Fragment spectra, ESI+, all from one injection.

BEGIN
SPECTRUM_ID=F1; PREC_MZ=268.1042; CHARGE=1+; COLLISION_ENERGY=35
268.104 → 8 C10H14N5O4+ (precursor), 136.062 → 100 C5H6N5+ protonated adenine
END
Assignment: Likely Adenosine, Nc1ncnc2c1ncn2C1OC(CO)C(O)C1O (C10H13N5O4, [M+H]+). RT 4.5 min.
Candidates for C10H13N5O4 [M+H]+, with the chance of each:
78% Adenosine, Nc1ncnc2c1ncn2C1OC(CO)C(O)C1O
22% not listed

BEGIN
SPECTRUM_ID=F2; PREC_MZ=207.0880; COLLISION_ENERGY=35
207.088 → 58 C9H11N4O2+ (precursor), 180.096 → 5, 179.093 → 100 C8H11N4O+ (loss of CO), 162.066 → 6 C8H8N3O+ (loss of CH3NO), 134.072 → 14 C7H8N3+ (loss of C2H3NO2), 110.072 → 6 C5H8N3+ (loss of C4H3NO2), 108.056 → 8 C5H6N3+ (loss of C4H5NO2), 99.056 → 14 C4H7N2O+, 82.053 → 10, 81.045 → 5 C4H5N2+
END
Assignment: [M+H]+ of C9H10N4O2; best candidate, uncertain: CC1NC(=O)C(=Cc2cnc[nH]2)NC1=O. RT 4.5 min.
Candidates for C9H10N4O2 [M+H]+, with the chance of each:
58% CC1NC(=O)C(=Cc2cnc[nH]2)NC1=O
42% not listed

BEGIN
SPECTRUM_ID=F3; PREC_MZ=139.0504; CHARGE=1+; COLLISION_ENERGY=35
139.050 → 100 C6H7N2O2+ (precursor), 137.117 → 5, 131.015 → 5, 123.056 → 12, 122.072 → 6, 121.040 → 65 C6H5N2O+ (loss of H2O), 113.035 → 6 C4H5N2O2+ (loss of C2H2), 95.061 → 15 C5H7N2+ (loss of CO2), 93.045 → 8 C5H5N2+ (loss of CH2O2), 68.880 → 4
END
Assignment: Likely Urocanic acid, O=C(O)C=Cc1cnc[nH]1 (C6H6N2O2, [M+H]+). Class: Azoles. RT 4.5 min.
Candidates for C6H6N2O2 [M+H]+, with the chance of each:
86% Urocanic acid, O=C(O)C=Cc1cnc[nH]1
14% not listed

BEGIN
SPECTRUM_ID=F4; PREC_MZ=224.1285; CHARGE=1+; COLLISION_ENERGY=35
224.128 → 100 C12H18NO3+ (precursor), 178.087 → 19 C10H12NO2+ (loss of C2H6O), 165.055 → 60 C9H9O3+ (loss of C3H9N), 149.024 → 10, 134.097 → 7 C9H12N+ (loss of C3H6O3), 132.081 → 9 C9H10N+ (loss of C3H8O3), 122.072 → 10, 121.065 → 23 C8H9O+, 110.072 → 26, 93.070 → 33 C7H9+
END
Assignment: Ion formula probably C12H18NO3+. RT 4.6 min.

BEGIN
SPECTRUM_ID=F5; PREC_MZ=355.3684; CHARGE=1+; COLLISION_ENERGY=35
338.341 → 97, 285.011 → 52, 209.092 → 58, 181.098 → 81, 156.077 → 70, 147.077 → 70, 110.072 → 82, 97.102 → 58 C7H13+, 81.071 → 50 C6H9+, 70.066 → 100 C4H8N+
END
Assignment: A weak lead: FA 22:1 amide, C22H43NO, [M+NH4]+. This ion alone may not settle the call. RT 4.4 min.

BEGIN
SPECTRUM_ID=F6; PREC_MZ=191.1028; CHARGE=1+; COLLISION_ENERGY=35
191.103 → 11 C7H15N2O4+ (precursor), 173.092 → 10 C7H13N2O3+ (loss of H2O), 144.102 → 6, 130.065 → 5, 120.066 → 17 C4H10NO3+ (loss of C3H5NO), 116.071 → 24 C5H10NO2+ (loss of C2H5NO2), 98.061 → 10 C5H8NO+ (loss of C2H7NO3), 84.045 → 7 C4H6NO+, 74.061 → 100 C3H8NO+, 56.050 → 11 C3H6N+
END
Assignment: [M+H]+ of C7H14N2O4; a weak lead is alanyl-threonine, CC(N)C(=O)NC(C(=O)O)C(C)O or something close to it. RT 4.4 min.
Candidates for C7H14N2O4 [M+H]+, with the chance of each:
53% alanyl-threonine, CC(N)C(=O)NC(C(=O)O)C(C)O
5% H-thr-ala-oh, CC(NC(=O)C(N)C(C)O)C(=O)O
42% not listed

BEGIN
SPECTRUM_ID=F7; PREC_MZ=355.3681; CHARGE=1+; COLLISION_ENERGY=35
338.342 → 100 C22H44NO+ (loss of NH3), 304.873 → 36, 156.077 → 33, 110.072 → 44, 97.102 → 44 C7H13+, 95.086 → 37 C7H11+, 83.086 → 47 C6H11+, 81.071 → 38 C6H9+, 70.066 → 40 C4H8N+, 69.071 → 37 C5H9+
END
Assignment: A weak lead: FA 22:1 amide, C22H43NO, [M+NH4]+. This ion alone may not settle the call. RT 4.6 min.

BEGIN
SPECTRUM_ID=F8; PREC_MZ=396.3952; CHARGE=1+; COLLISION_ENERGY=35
229.119 → 10, 171.077 → 9, 166.087 → 28, 156.077 → 31, 120.081 → 61 C8H10N+, 110.072 → 39 C5H8N3+, 86.097 → 14 C5H12N+, 70.066 → 66 C4H8N+, 59.061 → 100 C2H7N2+, 57.048 → 9
END
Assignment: Ion formula probably C24H50N3O+. This ion alone may not settle the call. RT 4.4 min.

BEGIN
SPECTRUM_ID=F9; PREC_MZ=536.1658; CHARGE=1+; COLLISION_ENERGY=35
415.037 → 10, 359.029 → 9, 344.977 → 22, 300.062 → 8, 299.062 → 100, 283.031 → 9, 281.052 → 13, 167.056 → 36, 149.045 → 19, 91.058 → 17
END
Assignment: Small ions: 149.045 C5H9O5+. RT 4.5 min.

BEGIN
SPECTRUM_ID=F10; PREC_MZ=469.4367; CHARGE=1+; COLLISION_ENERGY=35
187.108 → 6 C8H15N2O3+, 155.082 → 4 C7H11N2O2+, 132.102 → 100 C6H14NO2+, 127.087 → 6 C6H11N2O+, 86.097 → 99 C5H12N+, 70.066 → 8 C4H8N+
END
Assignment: Ion formula probably C28H57N2O3+. RT 4.5 min.

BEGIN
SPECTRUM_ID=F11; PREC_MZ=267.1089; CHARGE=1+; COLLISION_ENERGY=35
267.110 → 35 C11H15N4O4+ (precursor), 249.099 → 66 C11H13N4O3+ (loss of H2O), 221.104 → 73 C10H13N4O2+ (loss of CH2O2), 205.109 → 15 C10H13N4O+ (loss of CH2O3), 192.077 → 18 C9H10N3O2+ (loss of C2H5NO2), 176.082 → 41 C9H10N3O+ (loss of C2H5NO3), 156.077 → 58 C6H10N3O2+, 136.062 → 100, 110.072 → 77 C5H8N3+, 84.045 → 16 C4H6NO+
END
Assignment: Ion formula C11H15N4O4+; adduct and structure open. Class: Carboxylic acids and derivatives. RT 4.3 min.

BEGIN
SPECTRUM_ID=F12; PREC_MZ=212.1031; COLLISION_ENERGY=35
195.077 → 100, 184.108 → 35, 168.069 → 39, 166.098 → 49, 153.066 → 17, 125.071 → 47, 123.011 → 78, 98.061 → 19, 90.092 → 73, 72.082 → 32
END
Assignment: Neutral losses: NH3 to 195.077, CO to 184.108, CH2O2 to 166.098. Small ions: 166.098 C8H12N3O+, 153.066 C7H9N2O2+, 125.071 C6H9N2O+, 98.061 C5H8NO+, 90.092 C4H12NO+, 72.082 C4H10N+. The spectrum may be mixed. RT 4.4 min.

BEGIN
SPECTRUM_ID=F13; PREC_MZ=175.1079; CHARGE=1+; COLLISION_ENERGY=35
175.108 → 8 C7H15N2O3+ (precursor), 158.081 → 22 C7H12NO3+ (loss of NH3), 130.087 → 46 C6H12NO2+ (loss of CH3NO), 129.103 → 35 C6H13N2O+ (loss of CH2O2), 128.108 → 7, 118.087 → 35 C5H12NO2+ (loss of C2H3NO), 116.071 → 8 C5H10NO2+ (loss of C2H5NO), 112.076 → 88 C6H10NO+ (loss of CH5NO2), 72.082 → 100 C4H10N+, 70.066 → 23 C4H8N+
END
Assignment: [M+H]+ of C7H14N2O3; a weak lead is Gly-Val, CC(C)C(NC(=O)CN)C(=O)O or something close to it. Class: Carboxylic acids and derivatives. RT 4.5 min.
Candidates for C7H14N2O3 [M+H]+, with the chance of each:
52% Gly-Val, CC(C)C(NC(=O)CN)C(=O)O
4% Glycylnorvaline, CCCC(NC(=O)CN)C(=O)O
44% not listed

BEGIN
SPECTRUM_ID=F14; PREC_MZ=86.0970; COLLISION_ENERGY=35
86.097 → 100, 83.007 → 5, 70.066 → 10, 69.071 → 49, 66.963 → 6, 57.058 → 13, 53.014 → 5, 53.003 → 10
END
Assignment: Neutral losses: NH3 to 69.071. Small ions: 70.066 C4H8N+, 69.071 C5H9+. RT 4.4 min.

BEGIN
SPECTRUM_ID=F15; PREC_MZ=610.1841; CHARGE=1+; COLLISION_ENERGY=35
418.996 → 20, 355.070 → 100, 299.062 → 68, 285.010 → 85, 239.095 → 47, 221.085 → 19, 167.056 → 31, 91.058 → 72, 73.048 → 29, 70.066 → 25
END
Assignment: Likely siloxane background ion. RT 4.4 min.

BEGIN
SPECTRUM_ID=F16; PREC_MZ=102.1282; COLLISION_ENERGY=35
102.128 → 100 C6H16N+ (precursor), 84.045 → 4, 74.097 → 14 C4H12N+ (loss of C2H4), 74.024 → 1, 72.081 → 2 C4H10N+ (loss of C2H6), 58.066 → 4 C3H8N+ (loss of C3H8)
END
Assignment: [M+H]+ of C6H15N; best candidate, uncertain: Triethylamine, CCN(CC)CC. RT 4.6 min.
Candidates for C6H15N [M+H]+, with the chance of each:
53% Triethylamine, CCN(CC)CC
47% not listed

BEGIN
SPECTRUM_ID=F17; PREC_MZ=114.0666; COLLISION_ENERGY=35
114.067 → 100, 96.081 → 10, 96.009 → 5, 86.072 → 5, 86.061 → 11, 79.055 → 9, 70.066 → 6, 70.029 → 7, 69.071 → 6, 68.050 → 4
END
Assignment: Ion formula C4H8N3O+; adduct and structure open. RT 4.4 min.

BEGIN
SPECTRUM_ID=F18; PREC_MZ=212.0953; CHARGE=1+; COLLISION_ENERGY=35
212.095 → 100 C7H18NO4S+ (precursor), 195.077 → 4, 184.109 → 3, 168.069 → 4 C5H14NO3S+ (loss of C2H4O), 166.098 → 3, 125.071 → 2, 123.011 → 7 C3H7O3S+ (loss of C4H11NO), 110.072 → 2, 90.092 → 8 C4H12NO+, 72.082 → 3 C4H10N+
END
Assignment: Ion formula probably C7H18NO4S+. RT 4.5 min.
Candidates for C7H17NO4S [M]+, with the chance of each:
30% C[N+](C)(CCO)CCCS(=O)(=O)[O-]
70% not listed

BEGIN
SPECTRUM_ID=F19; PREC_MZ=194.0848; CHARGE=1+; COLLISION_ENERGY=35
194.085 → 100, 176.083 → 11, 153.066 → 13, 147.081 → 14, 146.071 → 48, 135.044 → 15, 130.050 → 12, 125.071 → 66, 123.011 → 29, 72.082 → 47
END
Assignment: Small ions: 72.082 C4H10N+. RT 4.3 min.

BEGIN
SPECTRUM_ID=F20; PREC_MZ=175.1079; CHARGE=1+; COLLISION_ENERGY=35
175.108 → 5 C7H15N2O3+ (precursor), 130.087 → 8 C6H12NO2+ (loss of CH3NO), 129.103 → 24 C6H13N2O+ (loss of CH2O2), 118.087 → 22 C5H12NO2+ (loss of C2H3NO), 112.076 → 14 C6H10NO+ (loss of CH5NO2), 72.082 → 100 C4H10N+, 70.066 → 5 C4H8N+
END
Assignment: [M+H]+ of C7H14N2O3; a weak lead is Gly-Val, CC(C)C(NC(=O)CN)C(=O)O or something close to it. Class: Carboxylic acids and derivatives. RT 4.3 min.
Candidates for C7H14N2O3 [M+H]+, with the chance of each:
56% Gly-Val, CC(C)C(NC(=O)CN)C(=O)O
4% Glycylnorvaline, CCCC(NC(=O)CN)C(=O)O
40% not listed

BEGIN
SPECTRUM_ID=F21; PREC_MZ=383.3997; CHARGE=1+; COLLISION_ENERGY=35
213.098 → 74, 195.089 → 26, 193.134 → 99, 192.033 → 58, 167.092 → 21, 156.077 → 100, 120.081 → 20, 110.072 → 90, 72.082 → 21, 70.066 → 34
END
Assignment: Ion formula C24H51N2O+; adduct and structure open. This ion alone may not settle the call. RT 4.5 min.

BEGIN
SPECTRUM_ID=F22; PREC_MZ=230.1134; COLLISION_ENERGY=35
230.114 → 100 C9H16N3O4+ (precursor), 212.092 → 38, 194.081 → 93, 184.108 → 17 C8H14N3O2+ (loss of CH2O2), 184.043 → 18, 182.082 → 35, 98.061 → 63 C5H8NO+, 97.029 → 26 C5H5O2+, 86.061 → 59 C4H8NO+, 70.066 → 46 C4H8N+
END
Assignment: Ion formula C9H16N3O4+; adduct and structure open. The spectrum may be mixed. RT 4.4 min.

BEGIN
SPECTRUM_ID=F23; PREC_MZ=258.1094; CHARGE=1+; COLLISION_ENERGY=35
258.109 → 13 C8H21NO6P+ (precursor), 184.074 → 17 C5H15NO4P+ (loss of C3H6O2), 169.061 → 11, 130.050 → 63 C5H8NO3+, 125.071 → 10, 125.000 → 14 C2H6O4P+, 110.072 → 26, 104.108 → 100 C5H14NO+, 86.097 → 12 C5H12N+, 84.045 → 57 C4H6NO+
END
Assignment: Ion formula probably C8H21NO6P+. RT 4.5 min.

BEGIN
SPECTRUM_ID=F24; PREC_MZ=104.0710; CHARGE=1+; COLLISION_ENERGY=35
104.071 → 100 C4H10NO2+ (precursor), 95.050 → 40, 87.045 → 53 C4H7O2+ (loss of NH3), 86.061 → 83 C4H8NO+ (loss of H2O), 75.100 → 32, 64.056 → 19, 61.011 → 43, 58.066 → 24 C3H8N+ (loss of CH2O2), 57.034 → 18 C3H5O+ (loss of CH5NO)
END
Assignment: [M+H]+ of C4H9NO2; best candidate, uncertain: 3-aminoisobutanoic acid, CC(CN)C(=O)O. Class: Carboxylic acids and derivatives. RT 4.5 min.
Candidates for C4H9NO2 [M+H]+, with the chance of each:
65% 3-aminoisobutanoic acid, CC(CN)C(=O)O
35% not listed

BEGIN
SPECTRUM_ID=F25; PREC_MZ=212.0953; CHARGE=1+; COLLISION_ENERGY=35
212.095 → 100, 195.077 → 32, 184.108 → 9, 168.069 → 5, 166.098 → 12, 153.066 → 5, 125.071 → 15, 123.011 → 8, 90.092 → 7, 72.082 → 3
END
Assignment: Ion formula probably C7H18NO4S+. The spectrum may be mixed. RT 4.4 min.

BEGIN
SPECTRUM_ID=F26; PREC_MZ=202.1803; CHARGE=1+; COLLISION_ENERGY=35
202.180 → 100 C11H24NO2+ (precursor), 146.118 → 2 C7H16NO2+ (loss of C4H8), 123.117 → 3 C9H15+ (loss of C2H9NO2), 102.092 → 36 C5H12NO+, 85.065 → 2 C5H9O+, 62.061 → 9 C2H8NO+
END
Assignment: Likely 4-Hydroxy-1-(2-hydroxyethyl)-2,2,6,6-tetramethylpiperidine, CC1(C)CC(O)CC(C)(C)N1CCO (C11H23NO2, [M+H]+). Class: Piperidines. RT 4.4 min.
Candidates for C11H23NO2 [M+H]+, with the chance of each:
78% 4-Hydroxy-1-(2-hydroxyethyl)-2,2,6,6-tetramethylpiperidine, CC1(C)CC(O)CC(C)(C)N1CCO
4% 1-(2-hydroxyethyl)-2,2,5,6-tetramethylpiperidin-4-ol, CC1C(O)CC(C)(C)N(CCO)C1C
4% 1-(2-hydroxyethyl)-2,2,5,5-tetramethylpiperidin-4-ol, CC1(C)CN(CCO)C(C)(C)CC1O
14% not listed

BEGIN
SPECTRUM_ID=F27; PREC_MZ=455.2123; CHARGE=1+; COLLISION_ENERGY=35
229.119 → 9 C10H17N2O4+, 215.139 → 100 C10H19N2O3+, 183.113 → 9 C9H15N2O2+, 181.097 → 9 C9H13N2O2+, 118.087 → 15 C5H12NO2+, 110.072 → 19 C5H8N3+, 102.055 → 12 C4H8NO2+, 84.045 → 13 C4H6NO+, 72.081 → 10 C4H10N+, 70.066 → 87 C4H8N+
END
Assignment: Likely formula C20H30N4O8 ([M+H]+, ion C20H31N4O8+). RT 4.5 min.
Candidates, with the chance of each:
13% CC(C)C(NC(=O)C1CCCN1C(=O)C(CCC(=O)O)NC(=O)C1CCC(=O)N1)C(=O)O as [M+H]+ (in silico)
3% CC(C)C(NC(=O)C1CCCN1C(=O)C(CCC(=O)O)NC(=O)C(N)CCC(=O)O)C(=O)O as [M+H-H2O]+ (in silico)
84% not listed

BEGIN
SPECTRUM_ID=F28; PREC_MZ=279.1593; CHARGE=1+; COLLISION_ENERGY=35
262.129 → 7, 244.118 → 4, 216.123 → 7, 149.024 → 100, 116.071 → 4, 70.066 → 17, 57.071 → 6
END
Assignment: Small ions: 149.024 C8H5O3+, 70.066 C4H8N+. RT 4.6 min.

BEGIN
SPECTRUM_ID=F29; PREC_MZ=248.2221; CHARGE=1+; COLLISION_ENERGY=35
248.222 → 8 C13H30NO3+ (precursor), 194.081 → 5, 188.071 → 4, 106.087 → 100 C4H12NO2+, 98.061 → 5 C5H8NO+, 88.076 → 10 C4H10NO+, 70.066 → 4 C4H8N+, 57.071 → 6 C4H9+
END
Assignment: Likely formula C13H29NO3 ([M+H]+, ion C13H30NO3+). Class: Organonitrogen compounds. RT 4.3 min.

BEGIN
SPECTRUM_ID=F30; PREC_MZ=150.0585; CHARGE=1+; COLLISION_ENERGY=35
150.058 → 13 C5H12NO2S+ (precursor), 133.032 → 68 C5H9O2S+ (loss of NH3), 121.029 → 13, 107.050 → 23, 104.053 → 100 C4H10NS+ (loss of CH2O2), 103.055 → 50, 102.056 → 27 C4H8NO2+ (loss of CH4S), 79.055 → 20, 61.011 → 23 C2H5S+ (loss of C3H7NO2), 56.050 → 63 C3H6N+ (loss of C2H6O2S)
END
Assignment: Likely Methionine, CSCCC(N)C(=O)O (C5H11NO2S, [M+H]+). RT 4.3 min.
Candidates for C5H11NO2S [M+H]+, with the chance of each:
83% Methionine, CSCCC(N)C(=O)O
17% not listed

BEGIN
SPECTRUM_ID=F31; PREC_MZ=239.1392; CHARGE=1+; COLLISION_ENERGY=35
239.139 → 62 C12H19N2O3+ (precursor), 221.129 → 18 C12H17N2O2+ (loss of H2O), 212.129 → 18 C11H18NO3+ (loss of HCN), 195.088 → 10, 193.134 → 100 C11H17N2O+ (loss of CH2O2), 176.107 → 12 C11H14NO+ (loss of CH5NO2), 165.139 → 19 C10H17N2+ (loss of C2H2O3), 136.076 → 36 C8H10NO+, 122.072 → 11, 110.072 → 19
END
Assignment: Likely NCCCNC(Cc1ccc(O)cc1)C(=O)O or a close isomer (C12H18N2O3, [M+H]+). RT 4.5 min.
Candidates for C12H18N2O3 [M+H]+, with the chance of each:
49% NCCCNC(Cc1ccc(O)cc1)C(=O)O
51% not listed

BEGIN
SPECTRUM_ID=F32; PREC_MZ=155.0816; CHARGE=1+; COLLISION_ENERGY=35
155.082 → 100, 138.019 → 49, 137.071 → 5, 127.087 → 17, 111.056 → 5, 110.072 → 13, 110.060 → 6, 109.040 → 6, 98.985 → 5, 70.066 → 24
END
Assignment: Ion formula C7H11N2O2+; adduct and structure open. Possibly formed in the source. The spectrum may be mixed. RT 4.3 min.

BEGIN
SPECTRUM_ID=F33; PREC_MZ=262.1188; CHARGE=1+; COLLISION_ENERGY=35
245.092 → 100 C13H13N2O3+ (loss of NH3), 216.124 → 46, 203.082 → 65 C11H11N2O2+ (loss of C2H5NO), 170.060 → 47 C11H8NO+ (loss of C2H8N2O2), 159.092 → 79 C10H11N2+, 144.081 → 52 C10H10N+, 132.081 → 42 C9H10N+, 129.103 → 46, 86.097 → 64 C5H12N+, 72.082 → 42 C4H10N+
END
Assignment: Likely Trp-gly, NC(Cc1c[nH]c2ccccc12)C(=O)NCC(=O)O or a close isomer (C13H15N3O3, [M+H]+). Class: Carboxylic acids and derivatives. RT 4.4 min.
Candidates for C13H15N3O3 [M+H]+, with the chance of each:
37% Trp-gly, NC(Cc1c[nH]c2ccccc12)C(=O)NCC(=O)O
63% not listed

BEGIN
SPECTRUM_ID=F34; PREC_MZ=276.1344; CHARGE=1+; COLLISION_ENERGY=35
259.108 → 40 C14H15N2O3+ (loss of NH3), 258.134 → 77, 231.113 → 64 C13H15N2O2+ (loss of CH3NO), 230.139 → 100, 212.129 → 36, 188.071 → 37 C11H10NO2+ (loss of C3H8N2O), 120.081 → 94 C8H10N+, 88.040 → 24 C3H6NO2+, 86.097 → 58 C5H12N+, 84.045 → 33 C4H6NO+
END
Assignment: Ion formula C14H18N3O3+; adduct and structure open. Class: Carboxylic acids and derivatives. This scan alone may not settle the call. The spectrum may be mixed. RT 4.3 min.
Candidates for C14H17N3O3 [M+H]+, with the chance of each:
30% Cyclo(S-Phe-S-Gln), NC(=O)CCC1NC(=O)C(Cc2ccccc2)NC1=O
70% not listed

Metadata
Sample origin: Bacteroides thetaiotaomicron
MS platform: Thermo Q-Exactive HF
Run details: strain: ATCC 29148; method: HILIC-HRMS; material: microbial cells; time: 24 h; treatment: 13C-labelled inulin tracer
Data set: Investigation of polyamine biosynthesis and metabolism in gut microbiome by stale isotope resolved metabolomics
